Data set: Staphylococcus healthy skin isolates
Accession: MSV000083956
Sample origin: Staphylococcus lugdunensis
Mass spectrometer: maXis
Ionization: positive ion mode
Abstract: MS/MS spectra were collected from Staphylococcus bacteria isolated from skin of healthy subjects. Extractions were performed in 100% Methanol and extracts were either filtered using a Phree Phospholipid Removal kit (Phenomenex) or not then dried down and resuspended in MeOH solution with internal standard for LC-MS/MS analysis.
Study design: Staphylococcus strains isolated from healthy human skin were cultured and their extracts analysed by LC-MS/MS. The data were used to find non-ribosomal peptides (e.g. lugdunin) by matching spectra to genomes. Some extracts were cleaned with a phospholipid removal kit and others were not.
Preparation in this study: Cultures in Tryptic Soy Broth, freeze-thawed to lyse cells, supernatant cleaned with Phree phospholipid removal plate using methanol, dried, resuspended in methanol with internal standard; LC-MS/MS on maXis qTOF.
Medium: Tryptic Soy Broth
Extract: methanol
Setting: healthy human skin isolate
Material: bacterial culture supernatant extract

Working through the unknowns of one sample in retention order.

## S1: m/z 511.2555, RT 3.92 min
171.1469 (486), 199.1310 (183), 214.1330 (199, C13H16N3+), 227.0928 (183), 227.1162 (827), 229.1522 (418, C11H21N2O3+), 245.1140 (999), 253.1495 (289, C8H21N4O5+), 255.1065 (322, C10H15N4O4+), 256.1207 (259), 268.0691 (224), 283.1073 (527, C16H15N2O3+), 284.1093 (248), 342.1617 (197), 342.1892 (188, C17H28NO6+ (C10H7N3 lost)), 373.1663 (221, C21H25O6+ (C6H10N4 lost)), 380.1519 (300), 381.1771 (210)
C27H35N4O6+; most likely C27H34N4O6 as [M+H]+. No structure assigned. This scan alone may not settle the call. (p = 0.89)

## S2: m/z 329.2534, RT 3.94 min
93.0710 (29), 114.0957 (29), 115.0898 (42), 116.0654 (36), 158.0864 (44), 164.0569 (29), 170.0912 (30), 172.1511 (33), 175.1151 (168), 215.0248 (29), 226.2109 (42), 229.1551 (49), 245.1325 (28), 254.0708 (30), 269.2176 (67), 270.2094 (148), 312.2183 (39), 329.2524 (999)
C16H33N4O3+; most likely C16H32N4O3 as [M+H]+. No structure assigned.

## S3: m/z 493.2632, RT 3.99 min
86.0971 (122, C5H12N+), 170.1495 (87), 194.1122 (308, C6H16N3O4+), 195.1142 (98), 223.1432 (680, C12H19N2O2+), 224.1475 (136), 229.1504 (381), 246.1148 (75), 269.1478 (241), 270.1367 (88), 279.1315 (956), 280.1453 (117), 348.1834 (306), 376.1783 (259), 377.1867 (149, C23H25N2O3+ (CH12N2O4 lost)), 447.2627 (228, C23H35N4O5+ (CH2O2 lost)), 476.2513 (140), 493.2613 (999, C24H37N4O7+ (precursor))
C24H37N4O7+; most likely C24H36N4O7 as [M+H]+. No structure assigned. This scan alone may not settle the call. (p = 0.80)

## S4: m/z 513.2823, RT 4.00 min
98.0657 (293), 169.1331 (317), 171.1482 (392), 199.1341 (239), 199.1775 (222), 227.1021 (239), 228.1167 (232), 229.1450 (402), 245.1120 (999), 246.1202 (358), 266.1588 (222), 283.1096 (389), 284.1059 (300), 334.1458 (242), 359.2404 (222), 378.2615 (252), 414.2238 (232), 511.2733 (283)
No confident formula. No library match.

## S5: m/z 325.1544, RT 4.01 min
86.0968 (154, C5H12N+), 116.0680 (122), 120.0460 (118, C7H6NO+), 120.0790 (225, C8H10N+), 130.0510 (100, C5H8NO3+ (C14H13N lost)), 178.0853 (999, C10H12NO2+ (C9H9NO lost)), 179.0652 (51), 179.0837 (113, C14H11+ (C5H10N2O3 lost)), 185.1736 (140), 186.1578 (105), 196.0865 (198), 225.0362 (108), 239.1367 (164), 244.1317 (203, C15H18NO2+ (C4H3NO lost)), 245.0984 (51, C18H13O+ (CH8N2O2 lost)), 287.0927 (42), 323.0566 (66), 323.1329 (154)
Best ion formula, uncertain: C19H21N2O3+. This scan alone may not settle the call. (p = 0.67)

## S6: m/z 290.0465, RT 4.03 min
160.0776 (69), 185.0929 (58), 198.0458 (99), 202.0569 (85), 207.1452 (60), 210.0561 (94), 211.0581 (69), 216.0587 (92), 226.0309 (68, C13H8NOS+ (CH2O2 + H2O lost)), 227.0241 (51), 228.9835 (31), 244.0413 (999, C13H10NO2S+ (CH2O2 lost)), 245.0388 (173), 246.0852 (31), 290.0482 (740, C14H12NO4S+ (precursor))
C14H12NO4S+; most likely C14H11NO4S as [M+H]+. No structure assigned. This scan alone may not settle the call. (p = 0.81)

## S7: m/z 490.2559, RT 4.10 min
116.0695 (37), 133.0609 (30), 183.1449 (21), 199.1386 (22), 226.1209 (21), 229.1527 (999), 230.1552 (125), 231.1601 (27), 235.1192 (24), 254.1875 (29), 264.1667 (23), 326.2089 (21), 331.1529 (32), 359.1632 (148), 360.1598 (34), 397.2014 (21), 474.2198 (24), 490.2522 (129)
Ranked ion formulas (unconfirmed): C22H40N3O7S+ (93% of fragment height); C25H36N3O7+ (93% of fragment height). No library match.

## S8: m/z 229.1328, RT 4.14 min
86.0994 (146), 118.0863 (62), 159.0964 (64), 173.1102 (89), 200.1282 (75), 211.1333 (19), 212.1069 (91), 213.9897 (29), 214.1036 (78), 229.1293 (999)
Losses from the precursor: NH3 to 212.1069. No confident formula. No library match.

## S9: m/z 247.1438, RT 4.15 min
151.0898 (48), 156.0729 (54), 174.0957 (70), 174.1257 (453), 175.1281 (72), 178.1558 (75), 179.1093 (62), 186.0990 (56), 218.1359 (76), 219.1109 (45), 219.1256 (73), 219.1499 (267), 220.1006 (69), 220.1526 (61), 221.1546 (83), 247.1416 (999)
Losses from the precursor: CO to 219.1499, C2H4 to 219.1109. Ranked ion formulas (unconfirmed): C14H19N2O2+ (37% of fragment height). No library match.

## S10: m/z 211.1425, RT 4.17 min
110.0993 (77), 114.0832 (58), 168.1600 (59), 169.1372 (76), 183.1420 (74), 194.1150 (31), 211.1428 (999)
Best ion formula, uncertain: C11H19N2O2+. This scan alone may not settle the call.

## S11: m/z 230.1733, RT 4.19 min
86.0953 (521, C5H12N+ (C7H12O3 lost)), 97.9251 (80), 99.0726 (128), 115.0866 (94), 132.0999 (999, C6H14NO2+ (C6H10O lost)), 142.0698 (77), 159.1023 (77, C8H15O3+ (C4H9N lost)), 169.1009 (69), 181.0614 (70), 181.0941 (212), 184.1688 (416, C11H22NO+ (CH2O2 lost)), 200.1054 (70), 201.1079 (62), 203.1266 (67), 212.1593 (145), 213.0988 (62), 214.1062 (124), 230.1725 (815, C12H24NO3+ (precursor))
C12H24NO3+; most likely C12H23NO3 as [M+H]+. No structure assigned. Class: Carboxylic acids and derivatives. This scan alone may not settle the call. (p = 0.92)

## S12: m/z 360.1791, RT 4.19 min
101.0707 (71), 104.0385 (70), 105.0702 (70, C8H9+), 167.0689 (74, C9H11O3+ (C11H15NO2 lost)), 170.0956 (78, C12H12N+ (C8H14O5 lost)), 224.1380 (137), 226.1605 (67, C16H20N+ (C4H6O5 lost)), 230.1168 (78, C14H16NO2+ (C6H10O3 lost)), 254.1513 (84), 270.1480 (290, C17H20NO2+ (C3H6O3 lost)), 271.1481 (77), 282.1461 (399), 296.1663 (99, C19H22NO2+ (CH2O2 + H2O lost)), 300.0923 (74), 300.1583 (479, C18H22NO3+ (C2H4O2 lost)), 301.1607 (74), 312.1578 (107, C19H22NO3+ (CH4O2 lost)), 360.1797 (999, C20H26NO5+ (precursor))
Best ion formula, uncertain: C20H26NO5+. (p = 0.59)

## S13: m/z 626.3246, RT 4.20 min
183.1504 (382, C10H19N2O+), 197.1267 (110), 211.1349 (192), 229.1540 (999, C11H21N2O3+), 230.1553 (206), 244.1348 (102), 245.1164 (155), 255.1172 (120), 273.1347 (152), 282.1500 (232), 301.1234 (316), 326.2048 (289), 344.1776 (162), 383.2428 (100), 398.1894 (156), 511.2598 (183), 512.2760 (146), 624.0247 (151)
C31H44N7O7+; most likely C31H43N7O7 as [M+H]+. No structure assigned. This scan alone may not settle the call. (p = 0.79)

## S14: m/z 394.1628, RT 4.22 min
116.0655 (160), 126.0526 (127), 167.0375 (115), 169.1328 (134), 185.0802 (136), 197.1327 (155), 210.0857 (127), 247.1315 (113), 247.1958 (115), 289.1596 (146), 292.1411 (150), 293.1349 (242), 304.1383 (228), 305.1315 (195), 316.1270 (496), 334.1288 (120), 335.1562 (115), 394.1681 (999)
Ranked ion formulas (unconfirmed): C15H28N3O7S+ (91% of fragment height). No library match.

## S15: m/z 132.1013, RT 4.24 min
86.0972 (101, C5H12N+ (CH2O2 lost)), 103.0330 (93), 132.1001 (999, C6H14NO2+ (precursor))
Tentatively Leucine, CC(C)CC(N)C(=O)O or a related isomer (C6H13NO2, [M+H]+). This scan alone may not settle the call. (p = 0.56).
Ranked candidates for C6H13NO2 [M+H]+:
  Leucine, CC(C)CC(N)C(=O)O (0.56)
  Isoleucine, CCC(C)C(N)C(=O)O (0.06)
  other (0.38)

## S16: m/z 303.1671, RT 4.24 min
99.0791 (255, C6H11O+), 159.0959 (414), 160.0958 (143, C7H14NO3+ (C10H9N lost)), 169.0682 (279), 186.2413 (88), 188.0734 (999), 189.0647 (450, C10H9N2O2+ (C7H14O lost)), 193.1209 (255, C12H17O2+ (C5H6N2O lost)), 198.1067 (187), 205.0401 (115), 205.0953 (307, C11H13N2O2+ (C6H10O lost)), 205.1270 (80), 206.1077 (442), 213.1025 (183, C13H13N2O+ (C4H10O2 lost)), 239.1920 (127), 249.1483 (195, C15H21O3+ (C2H2N2 lost)), 258.1740 (131), 303.1677 (143, C17H23N2O3+ (precursor))
Best ion formula, uncertain: C17H23N2O3+. (p = 0.51)

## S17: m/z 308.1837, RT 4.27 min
91.0239 (84), 119.0545 (42), 123.0470 (96), 136.0724 (395), 137.0728 (44), 165.0549 (223, C9H9O3+ (C8H17NO lost)), 170.0440 (62, C7H8NO4+ (C10H18 lost)), 170.1375 (66), 182.0803 (999, C9H12NO3+ (C8H14O lost)), 183.0825 (93), 196.0800 (80), 247.1266 (62), 262.1792 (50, C16H24NO2+ (CH2O2 lost)), 263.0970 (32), 263.1862 (62), 269.0609 (27), 291.1774 (93), 306.0738 (38)
Tentatively Tyr-C8:0, CCCCCCCC(=O)NC(Cc1ccc(O)cc1)C(=O)O or a related isomer (C17H25NO4, [M+H]+). This scan alone may not settle the call. (p = 0.54).
Ranked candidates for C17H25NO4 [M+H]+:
  Tyr-C8:0, CCCCCCCC(=O)NC(Cc1ccc(O)cc1)C(=O)O (0.15)
  other (0.85)

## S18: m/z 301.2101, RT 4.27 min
84.0432 (99, C4H6NO+), 97.0138 (124), 129.0687 (516, C10H9+ (C5H20N2O4 lost)), 130.0500 (854, C5H8NO3+ (C10H21NO lost)), 130.0732 (198), 147.0647 (187, C6H11O4+ (C9H18N2 lost)), 160.1123 (180, C11H14N+ (C4H15NO4 lost)), 172.1686 (201, C10H22NO+ (C5H7NO3 lost)), 174.1217 (64), 187.1084 (240, C8H15N2O3+ (C7H14O lost)), 191.1182 (138), 253.1645 (109), 257.0504 (162), 277.0778 (159), 281.0826 (117), 283.1965 (378), 284.1807 (339), 301.2101 (999, C15H29N2O4+ (precursor))
Tentatively Gln-C10:0, CCCCCCCCCC(=O)NC(CCC(N)=O)C(=O)O or a related isomer (C15H28N2O4, [M+H]+). Class: Carboxylic acids and derivatives. (p = 0.51).
Ranked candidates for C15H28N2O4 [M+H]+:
  Gln-C10:0, CCCCCCCCCC(=O)NC(CCC(N)=O)C(=O)O (0.16)
  other (0.84)

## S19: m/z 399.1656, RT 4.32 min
116.0703 (215, C5H10NO2+), 129.1024 (193, C6H13N2O+), 167.0537 (221), 184.0597 (149, C8H10NO4+), 191.1672 (152), 213.0645 (187, C12H9N2O2+ (C8H14N2O3 lost)), 217.1070 (159), 229.1651 (193), 234.1435 (320), 253.0809 (171, C11H13N2O5+ (C9H10N2 lost)), 266.1259 (999), 267.1251 (221, C15H15N4O+ (C5H8O4 lost)), 294.1212 (327, C17H16N3O2+ (C3H7NO3 lost)), 294.2045 (249), 367.2518 (159), 381.1752 (168), 387.2653 (212), 399.1671 (292, C20H23N4O5+ (precursor))
C20H23N4O5+; most likely C20H22N4O5 as [M+H]+. No structure assigned. This scan alone may not settle the call. (p = 0.89).
Ranked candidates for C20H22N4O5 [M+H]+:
  CC(C)C(NC(=O)c1cc2c(cn1)[nH]c1ccccc12)C(=O)NC(CO)C(=O)O (in silico) (0.18)
  other (0.82)

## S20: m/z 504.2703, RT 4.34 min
116.0618 (87), 127.0888 (68), 136.0726 (73, C3H10N3O3+), 155.0830 (60, C7H11N2O2+), 209.0675 (90), 229.1534 (999, C11H21N2O3+), 230.1114 (188, C9H16N3O4+), 230.1551 (65), 248.1260 (72), 277.1529 (80, C15H21N2O3+), 295.1564 (65), 299.1765 (69), 304.0646 (65), 328.1596 (66), 365.2106 (73), 370.2123 (97, C21H28N3O3+ (C5H10O4 lost)), 373.1780 (215), 375.1928 (74)
Best ion formula, uncertain: C26H38N3O7+. This scan alone may not settle the call. (p = 0.78).
Ranked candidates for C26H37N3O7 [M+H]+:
  CCC(C)C(NC(=O)C1CCCN1C(=O)C(NC(=O)c1ccccc1OC(C)=O)C(C)CC)C(=O)O (0.10)
  other (0.90)

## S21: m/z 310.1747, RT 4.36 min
84.0402 (55), 104.0115 (58), 104.0495 (60, C7H6N+), 117.0905 (57, C6H13O2+ (C9H11N3O2 lost)), 165.1089 (67), 173.1472 (59), 194.0834 (77), 197.1650 (78, C11H21N2O+ (C4H3NO3 lost)), 203.0954 (59), 212.1057 (56, C14H14NO+ (CH10N2O3 lost)), 235.1264 (60), 263.0742 (64), 264.1735 (261), 275.1941 (77), 281.1356 (63), 290.1241 (57), 292.1627 (57, C15H22N3O3+ (H2O lost)), 310.1738 (999, C15H24N3O4+ (precursor))
Best ion formula, uncertain: C15H24N3O4+. This ion alone may not settle the call. (p = 0.65)

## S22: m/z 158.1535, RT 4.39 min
98.0968 (49, C6H12N+ (C3H8O lost)), 102.0851 (24), 158.1528 (999, C9H20NO+ (precursor))
C9H20NO+; most likely C9H19NO as [M+H]+. No structure assigned. This scan alone may not settle the call. (p = 0.84)

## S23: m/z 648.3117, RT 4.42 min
101.0724 (140, C4H9N2O+), 165.1012 (133), 230.1164 (196), 242.1070 (166, C5H16N5O6+), 243.1441 (124), 244.1287 (358), 245.1194 (196), 246.1092 (122), 263.1496 (140), 270.1435 (122), 315.1812 (153), 344.1846 (126), 360.1888 (124), 370.1658 (155), 545.7748 (144), 551.2789 (236), 593.8442 (153), 648.3096 (999, C31H43N7NaO7+ (precursor))
C31H43N7NaO7+; most likely C31H43N7O7 as [M+Na]+. No structure assigned. This ion alone may not settle the call. (p = 0.85)

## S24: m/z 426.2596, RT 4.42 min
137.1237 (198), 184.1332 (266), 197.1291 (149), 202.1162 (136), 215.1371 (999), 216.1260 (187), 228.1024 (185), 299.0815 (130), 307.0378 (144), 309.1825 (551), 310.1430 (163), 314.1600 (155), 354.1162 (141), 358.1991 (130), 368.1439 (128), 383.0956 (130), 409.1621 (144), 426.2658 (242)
Losses from the precursor: C5H8 to 358.1991. No confident formula. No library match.

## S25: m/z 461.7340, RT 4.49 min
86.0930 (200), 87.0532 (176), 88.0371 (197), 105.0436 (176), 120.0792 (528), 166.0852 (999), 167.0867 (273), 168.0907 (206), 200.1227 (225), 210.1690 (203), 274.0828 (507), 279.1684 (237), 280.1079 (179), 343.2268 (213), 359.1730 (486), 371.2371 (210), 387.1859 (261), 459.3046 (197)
No confident formula. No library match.
